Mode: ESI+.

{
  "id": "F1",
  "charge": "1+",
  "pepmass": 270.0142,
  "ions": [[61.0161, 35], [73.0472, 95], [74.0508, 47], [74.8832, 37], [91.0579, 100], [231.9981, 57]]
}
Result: Likely siloxane background ion. This scan alone may not settle the call. Observed at 15.2 min.

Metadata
Source given for the study: environmental samples
Acquired on: Q Exactive HF
Preparation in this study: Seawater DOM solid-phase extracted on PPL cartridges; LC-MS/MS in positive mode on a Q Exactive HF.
Run details: extract: PPL solid-phase extraction; setting: incubation experiment E2; method: LC-MS/MS positive mode, Q Exactive HF; material: seawater dissolved organic matter
Data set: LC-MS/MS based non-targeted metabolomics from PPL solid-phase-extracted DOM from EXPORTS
